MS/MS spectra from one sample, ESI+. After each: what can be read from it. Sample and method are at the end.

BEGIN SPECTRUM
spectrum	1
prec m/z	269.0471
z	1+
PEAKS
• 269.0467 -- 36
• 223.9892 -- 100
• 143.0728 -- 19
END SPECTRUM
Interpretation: Best ion formula, uncertain: C12H16BrN2+. The selected precursor is its M+2 isotope peak. Retention time: 2.9 min.

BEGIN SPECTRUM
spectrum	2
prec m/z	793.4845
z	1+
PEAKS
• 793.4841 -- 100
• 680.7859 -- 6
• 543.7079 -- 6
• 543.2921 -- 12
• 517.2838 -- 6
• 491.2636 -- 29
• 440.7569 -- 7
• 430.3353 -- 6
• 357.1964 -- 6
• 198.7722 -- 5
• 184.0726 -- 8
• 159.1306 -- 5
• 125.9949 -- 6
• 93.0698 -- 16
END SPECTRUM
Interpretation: Best ion formula, uncertain: C45H71NaO8P+. Another ion of the same compound would help confirm this. Estimated probability 0.67. Retention time: 9.0 min.
Annotated peaks: 93.0698 C7H9+; 793.4841 C45H71NaO8P+ (precursor)

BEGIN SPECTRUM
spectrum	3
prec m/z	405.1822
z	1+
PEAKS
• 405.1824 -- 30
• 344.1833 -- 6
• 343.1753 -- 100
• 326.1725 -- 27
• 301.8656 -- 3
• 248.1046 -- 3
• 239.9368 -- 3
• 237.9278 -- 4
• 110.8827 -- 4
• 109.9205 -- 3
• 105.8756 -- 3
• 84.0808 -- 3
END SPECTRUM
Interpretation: Candidate ion formulas, none certain: C21H26FN2O5+ (score 0.09, explains 66%). Retention time: 7.1 min.

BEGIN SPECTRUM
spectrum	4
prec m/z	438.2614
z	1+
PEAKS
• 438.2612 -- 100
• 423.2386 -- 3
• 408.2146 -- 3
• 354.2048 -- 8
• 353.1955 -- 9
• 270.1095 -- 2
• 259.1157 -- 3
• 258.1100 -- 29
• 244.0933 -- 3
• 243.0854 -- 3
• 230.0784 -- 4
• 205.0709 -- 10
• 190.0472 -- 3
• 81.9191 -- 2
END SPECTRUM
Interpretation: Likely Piericidin-A1-CD, CC=C(C)C(O)C(C)C=C(C)C=CCC(C)=CCc1[nH]c(OC)c(OC)c(=O)c1C (C25H37NO4, [M+Na]+). Estimated probability 0.72. Retention time: 5.9 min.
Annotated peaks: 190.0472 C8H9NNaO3+; 230.0784 C11H13NNaO3+; 244.0933 C12H15NNaO3+; 270.1095 C14H17NNaO3+; 408.2146 C23H31NNaO4+ loss of C2H6; 438.2612 C25H37NNaO4+ (precursor)
Possible structures for C25H37NO4 [M+Na]+ (probability): Piericidin-A1-CD, CC=C(C)C(O)C(C)C=C(C)C=CCC(C)=CCc1[nH]c(OC)c(OC)c(=O)c1C 0.72; CC=C(C)C(O)C(C)C=CC(C)=CCC(C)=CCc1[nH]c(OC)c(OC)c(=O)c1C 0.09; CC=CC(OC)C(C)C=C(C)C=CCC(C)=CCc1[nH]c(OC)c(OC)c(=O)c1C 0.05; something else 0.14

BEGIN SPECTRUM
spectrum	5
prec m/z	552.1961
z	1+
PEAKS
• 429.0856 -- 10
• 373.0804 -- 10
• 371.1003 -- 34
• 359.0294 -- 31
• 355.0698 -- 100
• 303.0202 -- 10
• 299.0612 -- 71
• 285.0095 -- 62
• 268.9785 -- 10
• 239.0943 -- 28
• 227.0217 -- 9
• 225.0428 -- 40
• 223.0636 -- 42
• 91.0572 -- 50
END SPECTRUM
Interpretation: Reads as siloxane background ion. Estimated probability 0.95. Retention time: 9.9 min.

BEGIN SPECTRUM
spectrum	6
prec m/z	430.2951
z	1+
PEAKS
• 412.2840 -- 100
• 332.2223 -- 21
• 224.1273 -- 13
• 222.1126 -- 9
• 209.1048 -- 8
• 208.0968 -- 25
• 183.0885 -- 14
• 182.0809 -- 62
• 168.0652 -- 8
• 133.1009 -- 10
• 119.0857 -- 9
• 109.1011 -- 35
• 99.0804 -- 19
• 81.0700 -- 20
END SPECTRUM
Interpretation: [M+H]+ of C26H39NO4; a weak lead is CC=C(C)C(O)C(C)C=C(C=CCC(C)=CCc1[nH]c(OC)c(OC)c(=O)c1C)CC or something close to it. Class: Prenol lipids. Estimated probability 0.50. Retention time: 6.4 min.
Annotated peaks: 81.0700 C6H9+; 99.0804 C6H11O+; 109.1011 C8H13+; 119.0857 C9H11+; 133.1009 C10H13+; 168.0652 C8H10NO3+; 182.0809 C9H12NO3+; 208.0968 C11H14NO3+; 222.1126 C12H16NO3+; 224.1273 C12H18NO3+; 332.2223 C20H30NO3+ loss of C6H10O; 412.2840 C26H38NO3+ loss of H2O
Possible structures for C26H39NO4 [M+H]+ (probability): Piericidin A5, CCC=C(C)C(O)C(C)C=C(C)C=CCC(C)=CCc1[nH]c(OC)c(OC)c(=O)c1C 0.14; CC=C(C)C(O)C(C)C=C(C=CCC(C)=CCc1[nH]c(OC)c(OC)c(=O)c1C)CC 0.06; Piericidin B, CC=C(C)C(OC)C(C)C=C(C)C=CCC(C)=CCc1nc(OC)c(OC)c(O)c1C 0.05; Piericidin-A2, CC=C(C)C(O)C(C)C=C(C)C=C(C)CC(C)=CCc1nc(OC)c(OC)c(O)c1C 0.05; something else 0.70

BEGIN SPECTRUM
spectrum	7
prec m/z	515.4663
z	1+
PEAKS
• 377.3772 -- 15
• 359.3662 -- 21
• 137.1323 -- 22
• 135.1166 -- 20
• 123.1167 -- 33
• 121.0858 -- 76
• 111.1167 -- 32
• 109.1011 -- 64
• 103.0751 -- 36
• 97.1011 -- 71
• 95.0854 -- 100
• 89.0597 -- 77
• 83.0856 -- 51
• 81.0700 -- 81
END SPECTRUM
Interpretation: Fragments with one fitting formula: 121.0858 C5H13O3+, 111.1167 C8H15+, 97.1011 C7H13+, 89.0597 C4H9O2+, 83.0856 C6H11+, 81.0700 C6H9+. Possible markers: 89.0597 (polyethylene glycol unit). Candidate ion formulas, none certain: C31H63O5+ (score 0.43, explains 93%). Retention time: 10.0 min.

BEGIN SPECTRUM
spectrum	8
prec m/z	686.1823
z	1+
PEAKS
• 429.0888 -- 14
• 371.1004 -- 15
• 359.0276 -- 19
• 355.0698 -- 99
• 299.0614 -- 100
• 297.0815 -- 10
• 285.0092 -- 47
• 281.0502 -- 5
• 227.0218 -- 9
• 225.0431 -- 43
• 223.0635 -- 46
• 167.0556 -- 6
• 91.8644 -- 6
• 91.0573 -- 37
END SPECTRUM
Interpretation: Reads as siloxane background ion. Estimated probability 0.95. Retention time: 10.6 min.

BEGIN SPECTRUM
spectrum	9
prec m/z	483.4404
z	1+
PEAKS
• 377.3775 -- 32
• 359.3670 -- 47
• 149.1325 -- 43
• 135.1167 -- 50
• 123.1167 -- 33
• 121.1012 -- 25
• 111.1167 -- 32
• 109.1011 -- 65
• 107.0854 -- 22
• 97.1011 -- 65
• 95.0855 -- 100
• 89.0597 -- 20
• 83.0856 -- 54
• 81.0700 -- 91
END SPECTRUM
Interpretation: C30H59O4+; most likely C30H58O4 as [M+H]+. No structure assigned. Estimated probability 0.87. Retention time: 10.1 min.
Annotated peaks: 81.0700 C6H9+; 83.0856 C6H11+; 95.0855 C7H11+; 97.1011 C7H13+; 107.0854 C8H11+; 109.1011 C8H13+; 111.1167 C8H15+; 121.1012 C9H13+; 123.1167 C9H15+; 135.1167 C10H15+; 149.1325 C11H17+; 377.3775 C26H49O+

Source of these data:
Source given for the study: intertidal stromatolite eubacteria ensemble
Mass spectrometer: Q Exactive
Preparation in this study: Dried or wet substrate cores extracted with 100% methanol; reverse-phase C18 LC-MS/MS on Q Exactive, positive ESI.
Core depth: middle
Time: day 1
Method: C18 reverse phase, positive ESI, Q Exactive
Material: stromatolite substrate core
Setting: Lower of pool
Extract: methanol (100%)
Dataset: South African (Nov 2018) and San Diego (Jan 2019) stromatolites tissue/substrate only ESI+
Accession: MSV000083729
